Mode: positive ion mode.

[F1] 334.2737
MZ:69.0702 RelativeIntensity:3 annotation:C5H9+
MZ:80.0496 RelativeIntensity:24 annotation:C5H6N+
MZ:80.9480 RelativeIntensity:3
MZ:83.0492 RelativeIntensity:3 annotation:C5H7O+
MZ:83.0856 RelativeIntensity:2 annotation:C6H11+
MZ:90.9766 RelativeIntensity:7
MZ:95.0854 RelativeIntensity:3 annotation:C7H11+
MZ:97.0648 RelativeIntensity:4 annotation:C6H9O+
MZ:113.0596 RelativeIntensity:2 annotation:C6H9O2+
MZ:115.0754 RelativeIntensity:3 annotation:C6H11O2+
MZ:128.1298 RelativeIntensity:2
MZ:195.8450 RelativeIntensity:2
MZ:202.1040 RelativeIntensity:2
MZ:334.2739 RelativeIntensity:100 annotation:C21H36NO2+ (precursor)
Call: Best ion formula, uncertain: C21H36NO2+. (p = 0.84). Eluted at 4.2 min.

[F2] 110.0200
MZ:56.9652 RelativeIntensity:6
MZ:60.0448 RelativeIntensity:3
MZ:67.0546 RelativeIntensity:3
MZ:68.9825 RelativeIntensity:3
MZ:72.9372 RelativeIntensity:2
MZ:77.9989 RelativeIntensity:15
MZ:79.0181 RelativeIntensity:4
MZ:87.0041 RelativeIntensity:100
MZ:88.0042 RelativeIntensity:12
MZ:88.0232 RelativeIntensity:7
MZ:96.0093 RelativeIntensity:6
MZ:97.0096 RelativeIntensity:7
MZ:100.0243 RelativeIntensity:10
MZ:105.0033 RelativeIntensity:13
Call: Reads as magnesium adduct ion (MgC2H4N3O+). (p = 0.91). Eluted at 4.2 min.

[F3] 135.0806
MZ:52.9858 RelativeIntensity:2
MZ:56.9285 RelativeIntensity:3
MZ:71.0293 RelativeIntensity:14
MZ:72.0282 RelativeIntensity:4
MZ:79.0543 RelativeIntensity:3
MZ:91.0542 RelativeIntensity:22 annotation:C7H7+
MZ:93.0698 RelativeIntensity:5 annotation:C7H9+
MZ:105.0699 RelativeIntensity:13 annotation:C8H9+
MZ:107.0856 RelativeIntensity:100 annotation:C8H11+
MZ:108.0889 RelativeIntensity:12
MZ:109.0651 RelativeIntensity:7 annotation:C7H9O+
MZ:117.9759 RelativeIntensity:3
MZ:135.0806 RelativeIntensity:14 annotation:C9H11O+ (precursor)
Call: Likely formula C9H10O ([M+H]+, ion C9H11O+). Class: Benzene and substituted derivatives. (p = 0.87). Eluted at 4.2 min.
Candidates for C9H10O [M+H]+, with the chance of each: 3,4-Dimethylbenzaldehyde, Cc1ccc(C=O)cc1C 0.15; 2,4-Dimethylbenzaldehyde, Cc1ccc(C=O)c(C)c1 0.07; 3,5-Dimethylbenzaldehyde, Cc1cc(C)cc(C=O)c1 0.04; none of these 0.74

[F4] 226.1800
MZ:55.0547 RelativeIntensity:12 annotation:C4H7+
MZ:67.0545 RelativeIntensity:21 annotation:C5H7+
MZ:69.0701 RelativeIntensity:18 annotation:C5H9+
MZ:81.0700 RelativeIntensity:30 annotation:C6H9+
MZ:83.0856 RelativeIntensity:32 annotation:C6H11+
MZ:90.9766 RelativeIntensity:100
MZ:93.0698 RelativeIntensity:11 annotation:C7H9+
MZ:95.0855 RelativeIntensity:77 annotation:C7H11+
MZ:97.1012 RelativeIntensity:22 annotation:C7H13+
MZ:109.1013 RelativeIntensity:51 annotation:C8H13+
MZ:119.0856 RelativeIntensity:16 annotation:C9H11+
MZ:133.1014 RelativeIntensity:18 annotation:C10H13+
MZ:175.1483 RelativeIntensity:58
MZ:193.1591 RelativeIntensity:22
Call: Best ion formula, uncertain: C13H24NO2+. (p = 0.85). Eluted at 4.2 min.

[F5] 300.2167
MZ:69.0702 RelativeIntensity:8 annotation:C5H9+
MZ:74.0966 RelativeIntensity:11
MZ:89.0597 RelativeIntensity:17
MZ:95.0856 RelativeIntensity:11 annotation:C7H11+
MZ:99.0440 RelativeIntensity:14 annotation:C5H7O2+
MZ:112.0758 RelativeIntensity:16
MZ:123.0807 RelativeIntensity:11 annotation:C8H11O+
MZ:133.0861 RelativeIntensity:10
MZ:157.0861 RelativeIntensity:9 annotation:C8H13O3+
MZ:209.1176 RelativeIntensity:8
MZ:215.0703 RelativeIntensity:8
MZ:240.2322 RelativeIntensity:100
MZ:241.2359 RelativeIntensity:11
MZ:283.1758 RelativeIntensity:8
Call: Best ion formula, uncertain: C16H30NO4+. (p = 0.64). Eluted at 4.2 min.

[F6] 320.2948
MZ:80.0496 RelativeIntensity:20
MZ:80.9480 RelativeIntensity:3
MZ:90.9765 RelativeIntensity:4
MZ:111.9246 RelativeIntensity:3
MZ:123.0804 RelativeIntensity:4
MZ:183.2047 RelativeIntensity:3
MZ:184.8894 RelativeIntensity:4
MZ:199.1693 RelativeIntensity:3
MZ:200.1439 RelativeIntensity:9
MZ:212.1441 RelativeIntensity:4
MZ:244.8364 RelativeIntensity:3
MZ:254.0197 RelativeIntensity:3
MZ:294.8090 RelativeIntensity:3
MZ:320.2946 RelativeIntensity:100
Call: Best ion formula, uncertain: C21H38NO+. Eluted at 4.2 min.

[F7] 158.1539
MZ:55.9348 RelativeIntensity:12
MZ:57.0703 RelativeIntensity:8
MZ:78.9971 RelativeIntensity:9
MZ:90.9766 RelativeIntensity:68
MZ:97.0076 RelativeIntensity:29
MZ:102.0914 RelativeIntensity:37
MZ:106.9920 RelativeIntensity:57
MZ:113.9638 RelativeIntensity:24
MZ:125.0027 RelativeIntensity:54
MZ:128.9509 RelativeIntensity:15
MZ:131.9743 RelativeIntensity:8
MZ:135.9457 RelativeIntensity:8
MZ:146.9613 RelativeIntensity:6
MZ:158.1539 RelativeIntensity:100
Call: Ion formula C9H20NO+; adduct and structure open. This scan alone may not settle the call. Much of the strong signal is not assigned to this ion. Eluted at 4.2 min.

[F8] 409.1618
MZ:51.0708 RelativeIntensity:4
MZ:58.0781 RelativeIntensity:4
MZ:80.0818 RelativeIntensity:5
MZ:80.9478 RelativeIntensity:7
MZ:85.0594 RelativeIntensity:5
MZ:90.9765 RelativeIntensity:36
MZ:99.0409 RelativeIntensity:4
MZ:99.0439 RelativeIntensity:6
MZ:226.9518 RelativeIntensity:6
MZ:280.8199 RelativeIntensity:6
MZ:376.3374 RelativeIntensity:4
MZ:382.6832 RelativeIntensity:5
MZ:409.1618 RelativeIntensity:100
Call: Ion formula C22H26NaO6+; adduct and structure open. This scan alone may not settle the call. Eluted at 4.3 min.

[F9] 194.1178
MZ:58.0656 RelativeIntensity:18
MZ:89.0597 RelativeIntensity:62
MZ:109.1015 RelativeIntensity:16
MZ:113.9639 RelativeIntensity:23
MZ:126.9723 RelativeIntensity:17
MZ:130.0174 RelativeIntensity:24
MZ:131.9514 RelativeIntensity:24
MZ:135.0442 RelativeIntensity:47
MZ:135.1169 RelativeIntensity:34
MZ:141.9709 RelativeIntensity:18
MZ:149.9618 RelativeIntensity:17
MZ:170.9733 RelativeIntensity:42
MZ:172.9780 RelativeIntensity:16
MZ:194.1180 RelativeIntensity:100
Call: Ion formula C11H16NO2+; adduct and structure open. This scan alone may not settle the call. Eluted at 4.3 min.

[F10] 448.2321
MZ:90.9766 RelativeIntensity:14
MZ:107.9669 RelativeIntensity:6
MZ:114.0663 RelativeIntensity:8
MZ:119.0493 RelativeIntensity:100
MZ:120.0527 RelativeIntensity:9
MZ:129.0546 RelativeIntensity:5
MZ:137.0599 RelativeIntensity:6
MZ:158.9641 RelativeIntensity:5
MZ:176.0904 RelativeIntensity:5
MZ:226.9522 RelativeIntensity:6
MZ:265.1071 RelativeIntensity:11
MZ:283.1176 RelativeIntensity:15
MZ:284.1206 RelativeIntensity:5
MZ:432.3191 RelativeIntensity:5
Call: Fragments with one fitting formula: 137.0599 C8H9O2+, 129.0546 C6H9O3+, 114.0663 C4H8N3O+. Formula: undetermined. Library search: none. Eluted at 4.3 min.

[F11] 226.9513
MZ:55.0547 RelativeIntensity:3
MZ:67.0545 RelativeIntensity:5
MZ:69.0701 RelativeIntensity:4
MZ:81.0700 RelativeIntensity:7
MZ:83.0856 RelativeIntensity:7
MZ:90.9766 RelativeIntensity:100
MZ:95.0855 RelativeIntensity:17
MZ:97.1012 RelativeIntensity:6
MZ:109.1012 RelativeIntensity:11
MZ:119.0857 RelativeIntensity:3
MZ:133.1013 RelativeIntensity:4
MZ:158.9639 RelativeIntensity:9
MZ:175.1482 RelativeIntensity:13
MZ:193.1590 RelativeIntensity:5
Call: Reads as salt cluster ion (C3HO4F3Na3+). (p = 0.95). Eluted at 4.3 min.

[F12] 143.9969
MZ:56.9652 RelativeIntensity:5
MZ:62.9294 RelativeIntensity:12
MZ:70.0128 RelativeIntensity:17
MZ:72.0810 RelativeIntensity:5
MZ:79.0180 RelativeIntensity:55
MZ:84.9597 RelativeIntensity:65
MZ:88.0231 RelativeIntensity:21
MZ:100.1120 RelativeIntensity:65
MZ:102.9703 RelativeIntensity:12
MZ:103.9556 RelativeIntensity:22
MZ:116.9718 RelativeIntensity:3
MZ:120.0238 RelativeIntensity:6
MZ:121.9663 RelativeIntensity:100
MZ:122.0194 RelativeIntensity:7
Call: Fragments with one fitting formula: 79.0180 C5H3O+. Formula: undetermined. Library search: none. Eluted at 4.3 min.

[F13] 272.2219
MZ:69.0701 RelativeIntensity:9 annotation:C5H9+
MZ:81.0700 RelativeIntensity:11 annotation:C6H9+
MZ:83.0855 RelativeIntensity:9 annotation:C6H11+
MZ:90.9766 RelativeIntensity:45
MZ:95.0855 RelativeIntensity:18 annotation:C7H11+
MZ:109.1014 RelativeIntensity:12 annotation:C8H13+
MZ:121.1012 RelativeIntensity:13 annotation:C9H13+
MZ:208.2062 RelativeIntensity:22 annotation:C14H26N+
MZ:228.1957 RelativeIntensity:10 annotation:C13H26NO2+
MZ:236.2008 RelativeIntensity:12 annotation:C15H26NO+
MZ:254.2114 RelativeIntensity:100 annotation:C15H28NO2+
MZ:254.2473 RelativeIntensity:15
MZ:255.1588 RelativeIntensity:9
MZ:255.2149 RelativeIntensity:21
Call: Likely formula C15H29NO3 ([M+H]+, ion C15H30NO3+). (p = 0.81). Eluted at 4.3 min.

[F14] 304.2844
MZ:56.0499 RelativeIntensity:17 annotation:C3H6N+
MZ:57.0703 RelativeIntensity:21 annotation:C4H9+
MZ:58.0656 RelativeIntensity:23 annotation:C3H8N+
MZ:71.0858 RelativeIntensity:20 annotation:C5H11+
MZ:74.0602 RelativeIntensity:34 annotation:C3H8NO+
MZ:85.1012 RelativeIntensity:11 annotation:C6H13+
MZ:86.0600 RelativeIntensity:8 annotation:C4H8NO+
MZ:90.9766 RelativeIntensity:15
MZ:113.0597 RelativeIntensity:18 annotation:C6H9O2+
MZ:118.0863 RelativeIntensity:8 annotation:C5H12NO2+
MZ:122.0812 RelativeIntensity:78 annotation:C4H12NO3+
MZ:123.0845 RelativeIntensity:4
MZ:256.2634 RelativeIntensity:4 annotation:C16H34NO+
MZ:304.2844 RelativeIntensity:100 annotation:C17H38NO3+ (precursor)
Call: Likely formula C17H37NO3 ([M+H]+, ion C17H38NO3+). Class: Organonitrogen compounds. (p = 0.81). Eluted at 4.4 min.
Candidates for C17H37NO3 [M+H]+, with the chance of each: N,N-bis(2-hydroxyethyl)tridecan-1-amine oxide, CCCCCCCCCCCCC[N+]([O-])(CCO)CCO 0.49; none of these 0.51

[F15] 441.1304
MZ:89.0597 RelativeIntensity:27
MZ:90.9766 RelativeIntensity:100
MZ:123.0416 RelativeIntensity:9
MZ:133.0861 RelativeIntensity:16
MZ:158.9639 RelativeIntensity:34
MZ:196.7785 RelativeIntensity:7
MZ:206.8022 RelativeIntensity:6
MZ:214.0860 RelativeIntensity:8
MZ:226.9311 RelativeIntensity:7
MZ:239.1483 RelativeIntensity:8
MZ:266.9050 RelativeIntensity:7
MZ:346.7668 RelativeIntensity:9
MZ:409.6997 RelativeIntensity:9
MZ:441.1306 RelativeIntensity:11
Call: Ion formula C22H26KO7+; adduct and structure open. This ion alone may not settle the call. Much of the strong signal is not assigned to this ion. Eluted at 4.4 min.

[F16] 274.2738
MZ:70.0654 RelativeIntensity:5
MZ:80.9478 RelativeIntensity:5
MZ:84.9597 RelativeIntensity:3
MZ:88.0757 RelativeIntensity:9
MZ:90.9767 RelativeIntensity:11
MZ:95.0855 RelativeIntensity:4 annotation:C7H11+
MZ:96.9844 RelativeIntensity:2
MZ:101.0594 RelativeIntensity:3 annotation:C5H9O2+
MZ:106.0863 RelativeIntensity:6
MZ:113.0598 RelativeIntensity:5
MZ:121.1013 RelativeIntensity:3 annotation:C9H13+
MZ:123.0806 RelativeIntensity:3
MZ:256.2628 RelativeIntensity:4 annotation:C16H34NO+
MZ:274.2739 RelativeIntensity:100 annotation:C16H36NO2+ (precursor)
Call: Ion formula C16H36NO2+; adduct and structure open. Class: Fatty Acyls. (p = 1.00). Eluted at 4.4 min.

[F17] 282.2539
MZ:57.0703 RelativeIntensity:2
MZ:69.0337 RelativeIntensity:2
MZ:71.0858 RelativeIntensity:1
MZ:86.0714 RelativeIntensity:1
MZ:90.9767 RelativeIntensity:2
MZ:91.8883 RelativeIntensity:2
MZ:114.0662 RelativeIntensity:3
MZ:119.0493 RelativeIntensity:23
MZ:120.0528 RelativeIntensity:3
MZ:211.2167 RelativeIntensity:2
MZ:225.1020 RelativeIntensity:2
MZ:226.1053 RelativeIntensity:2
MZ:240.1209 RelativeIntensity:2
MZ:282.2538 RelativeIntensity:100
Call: Formula candidates: C16H32N3O+ 0.61. If C16H32N3O+: assigned ions: 211.2167 C13H27N2+, 119.0493 C8H7O+, 114.0662 C4H8N3O+, 86.0714 C3H8N3+, 71.0858 C5H11+, 69.0337 C4H5O+, 57.0703 C4H9+. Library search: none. Eluted at 4.4 min.

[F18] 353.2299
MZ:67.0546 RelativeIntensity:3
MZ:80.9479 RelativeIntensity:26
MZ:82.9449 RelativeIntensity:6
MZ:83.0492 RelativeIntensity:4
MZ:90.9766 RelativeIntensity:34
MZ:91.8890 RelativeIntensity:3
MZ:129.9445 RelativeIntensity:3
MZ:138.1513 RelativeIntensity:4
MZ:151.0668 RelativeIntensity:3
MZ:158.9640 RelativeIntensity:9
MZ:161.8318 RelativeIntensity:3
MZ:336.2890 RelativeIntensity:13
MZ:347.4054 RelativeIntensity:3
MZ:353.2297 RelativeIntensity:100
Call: Best ion formula, uncertain: C18H34NaO5+. This scan alone may not settle the call. Eluted at 4.5 min.

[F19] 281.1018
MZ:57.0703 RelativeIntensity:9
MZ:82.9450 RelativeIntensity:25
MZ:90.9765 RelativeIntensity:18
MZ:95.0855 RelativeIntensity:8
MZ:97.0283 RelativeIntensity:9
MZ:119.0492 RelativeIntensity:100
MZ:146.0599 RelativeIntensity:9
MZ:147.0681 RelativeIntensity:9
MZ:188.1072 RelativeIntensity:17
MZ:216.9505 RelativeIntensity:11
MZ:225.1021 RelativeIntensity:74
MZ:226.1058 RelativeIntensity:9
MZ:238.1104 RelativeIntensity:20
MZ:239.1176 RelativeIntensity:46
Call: Best ion formula, uncertain: C14H17O6+. Eluted at 4.5 min.

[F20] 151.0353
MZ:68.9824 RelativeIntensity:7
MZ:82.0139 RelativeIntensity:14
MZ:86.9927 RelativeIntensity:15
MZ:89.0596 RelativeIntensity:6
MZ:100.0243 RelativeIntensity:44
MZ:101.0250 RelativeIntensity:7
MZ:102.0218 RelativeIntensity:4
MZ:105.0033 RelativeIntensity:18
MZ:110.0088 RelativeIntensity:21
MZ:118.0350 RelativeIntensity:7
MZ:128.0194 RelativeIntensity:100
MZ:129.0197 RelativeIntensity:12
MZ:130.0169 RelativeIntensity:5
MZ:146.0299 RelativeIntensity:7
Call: Reads as magnesium adduct ion (MgC5H7N2O2+). (p = 0.79). Eluted at 4.5 min.

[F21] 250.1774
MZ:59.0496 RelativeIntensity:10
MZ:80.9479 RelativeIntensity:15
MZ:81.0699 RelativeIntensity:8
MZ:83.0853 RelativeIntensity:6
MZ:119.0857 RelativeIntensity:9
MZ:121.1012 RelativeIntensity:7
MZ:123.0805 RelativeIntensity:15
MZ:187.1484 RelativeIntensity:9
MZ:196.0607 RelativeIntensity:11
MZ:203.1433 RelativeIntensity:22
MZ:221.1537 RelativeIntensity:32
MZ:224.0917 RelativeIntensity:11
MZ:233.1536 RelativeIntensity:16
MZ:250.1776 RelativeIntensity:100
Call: Ion formula C13H25NNaO2+; adduct and structure open. This ion alone may not settle the call. Eluted at 4.5 min.

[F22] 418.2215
MZ:69.0338 RelativeIntensity:8 annotation:C4H5O+
MZ:90.9767 RelativeIntensity:14
MZ:97.0286 RelativeIntensity:4 annotation:C5H5O2+
MZ:99.0440 RelativeIntensity:4 annotation:C5H7O2+
MZ:105.0699 RelativeIntensity:100 annotation:C8H9+
MZ:106.0733 RelativeIntensity:9
MZ:111.0443 RelativeIntensity:4 annotation:C6H7O2+
MZ:119.0493 RelativeIntensity:23 annotation:C8H7O+
MZ:121.0650 RelativeIntensity:28 annotation:C8H9O+
MZ:129.0546 RelativeIntensity:4 annotation:C6H9O3+
MZ:135.0443 RelativeIntensity:11 annotation:C8H7O2+
MZ:147.0652 RelativeIntensity:6 annotation:C6H11O4+
MZ:267.1218 RelativeIntensity:7
MZ:350.8925 RelativeIntensity:4
Call: Best ion formula, uncertain: C23H32NO6+. (p = 0.73). Eluted at 4.5 min.
Candidates for C23H28O6 [M+NH4]+, with the chance of each: Cc1ccc(C2OC(C(O)CO)C3OC(c4ccc(C)cc4)OC(C)C3O2)cc1 (in silico) 0.08; Cc1ccc(C2COC3COC(c4ccc(C)cc4)OC3C(C(O)CO)O2)cc1 0.04; Cc1ccc(C2OC3COC(c4ccc(C)c(C)c4)OC3C(C(O)CO)O2)cc1 0.04; none of these 0.84

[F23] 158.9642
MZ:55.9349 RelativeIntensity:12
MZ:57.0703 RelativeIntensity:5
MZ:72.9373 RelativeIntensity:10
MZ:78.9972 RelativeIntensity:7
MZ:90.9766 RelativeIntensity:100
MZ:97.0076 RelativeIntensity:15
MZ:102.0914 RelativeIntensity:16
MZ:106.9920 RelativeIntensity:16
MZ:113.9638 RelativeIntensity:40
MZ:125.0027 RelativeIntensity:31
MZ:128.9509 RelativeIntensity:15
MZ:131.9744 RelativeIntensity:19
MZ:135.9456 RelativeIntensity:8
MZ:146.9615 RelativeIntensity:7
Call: Reads as inorganic or metal-containing ion. This scan alone may not settle the call. (p = 0.78). Eluted at 4.5 min.

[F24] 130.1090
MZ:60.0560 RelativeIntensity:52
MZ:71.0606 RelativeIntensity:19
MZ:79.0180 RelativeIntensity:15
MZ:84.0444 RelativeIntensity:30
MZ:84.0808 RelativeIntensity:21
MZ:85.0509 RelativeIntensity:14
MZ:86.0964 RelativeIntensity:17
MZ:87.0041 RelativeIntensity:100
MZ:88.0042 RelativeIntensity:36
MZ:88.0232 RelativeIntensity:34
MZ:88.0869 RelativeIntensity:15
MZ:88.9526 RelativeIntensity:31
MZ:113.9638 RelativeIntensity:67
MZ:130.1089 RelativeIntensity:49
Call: Likely formula C4H11N5 ([M+H]+, ion C4H12N5+). Much of the strong signal is not assigned to this ion. Eluted at 4.5 min.

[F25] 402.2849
MZ:69.0338 RelativeIntensity:5 annotation:C4H5O+
MZ:90.9764 RelativeIntensity:2
MZ:105.0699 RelativeIntensity:44 annotation:C8H9+
MZ:116.0707 RelativeIntensity:3
MZ:119.0493 RelativeIntensity:19 annotation:C8H7O+
MZ:121.0649 RelativeIntensity:20 annotation:C8H9O+
MZ:129.0546 RelativeIntensity:3
MZ:147.0652 RelativeIntensity:3
MZ:158.1173 RelativeIntensity:3
MZ:172.1331 RelativeIntensity:8 annotation:C9H18NO2+
MZ:230.1383 RelativeIntensity:6 annotation:C11H20NO4+
MZ:286.2010 RelativeIntensity:100 annotation:C15H28NO4+
MZ:287.2048 RelativeIntensity:16
MZ:402.2846 RelativeIntensity:26 annotation:C21H40NO6+ (precursor)
Call: Best ion formula, uncertain: C21H40NO6+. (p = 0.54). Eluted at 4.5 min.
Candidates for C21H39NO6 [M+H]+, with the chance of each: butyl 3-[bis(3-butoxy-3-oxopropyl)amino]propanoate, CCCCOC(=O)CCN(CCC(=O)OCCCC)CCC(=O)OCCCC 0.41; CC(C)COC(=O)CCN(CCC(=O)OCC(C)C)CCC(=O)OCC(C)C 0.04; none of these 0.55

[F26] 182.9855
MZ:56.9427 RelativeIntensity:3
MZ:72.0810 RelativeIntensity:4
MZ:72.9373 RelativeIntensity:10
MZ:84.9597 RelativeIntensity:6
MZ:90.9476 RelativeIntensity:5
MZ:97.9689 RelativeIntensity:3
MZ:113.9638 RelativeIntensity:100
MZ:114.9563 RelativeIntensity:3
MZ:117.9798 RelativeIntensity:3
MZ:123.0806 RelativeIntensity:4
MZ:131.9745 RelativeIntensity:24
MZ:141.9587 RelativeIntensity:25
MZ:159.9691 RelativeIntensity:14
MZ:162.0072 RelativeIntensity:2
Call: Reads as inorganic or metal-containing ion. (p = 0.80). Eluted at 4.5 min.

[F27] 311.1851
MZ:57.0704 RelativeIntensity:13 annotation:C4H9+
MZ:67.0545 RelativeIntensity:10 annotation:C5H7+
MZ:90.9766 RelativeIntensity:10
MZ:97.0648 RelativeIntensity:11 annotation:C6H9O+
MZ:107.9667 RelativeIntensity:11
MZ:119.0493 RelativeIntensity:54 annotation:C8H7O+
MZ:131.0858 RelativeIntensity:19 annotation:C10H11+
MZ:153.0545 RelativeIntensity:10 annotation:C8H9O3+
MZ:157.1013 RelativeIntensity:25 annotation:C12H13+
MZ:209.1173 RelativeIntensity:100 annotation:C12H17O3+
MZ:237.1119 RelativeIntensity:93 annotation:C13H17O4+
MZ:238.1153 RelativeIntensity:19
MZ:255.1227 RelativeIntensity:17 annotation:C13H19O5+
MZ:311.1848 RelativeIntensity:13 annotation:C17H27O5+ (precursor)
Call: Best ion formula, uncertain: C17H27O5+. This scan alone may not settle the call. (p = 0.86). Eluted at 4.5 min.

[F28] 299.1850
MZ:57.0703 RelativeIntensity:11 annotation:C4H9+
MZ:89.0597 RelativeIntensity:15 annotation:C4H9O2+
MZ:95.0854 RelativeIntensity:11 annotation:C7H11+
MZ:96.9218 RelativeIntensity:7
MZ:109.1012 RelativeIntensity:12 annotation:C8H13+
MZ:113.0598 RelativeIntensity:9 annotation:C6H9O2+
MZ:123.0805 RelativeIntensity:9 annotation:C8H11O+
MZ:133.0859 RelativeIntensity:7 annotation:C6H13O3+
MZ:149.0962 RelativeIntensity:10 annotation:C10H13O+
MZ:169.0859 RelativeIntensity:16 annotation:C9H13O3+
MZ:197.1175 RelativeIntensity:100 annotation:C11H17O3+
MZ:198.1211 RelativeIntensity:13
MZ:211.1329 RelativeIntensity:8 annotation:C12H19O3+
MZ:283.1727 RelativeIntensity:9
Call: Likely formula C16H26O5 ([M+H]+, ion C16H27O5+). (p = 0.77). Eluted at 4.5 min.

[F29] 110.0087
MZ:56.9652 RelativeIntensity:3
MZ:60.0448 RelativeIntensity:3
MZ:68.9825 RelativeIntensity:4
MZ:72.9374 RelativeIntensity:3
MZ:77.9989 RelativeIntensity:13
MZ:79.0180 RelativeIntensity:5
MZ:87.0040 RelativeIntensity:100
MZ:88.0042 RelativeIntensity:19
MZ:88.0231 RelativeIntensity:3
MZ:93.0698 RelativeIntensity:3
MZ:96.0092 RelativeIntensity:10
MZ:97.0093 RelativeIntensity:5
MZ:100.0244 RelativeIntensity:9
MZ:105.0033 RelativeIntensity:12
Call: Reads as magnesium adduct ion (MgC3H4NO2+). (p = 0.94). Eluted at 4.6 min.

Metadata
Source: Homo sapiens
Mass spectrometer: Q Exactive
Run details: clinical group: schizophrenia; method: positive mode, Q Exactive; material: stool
Data set: Schizophrenia and aging study
Accession: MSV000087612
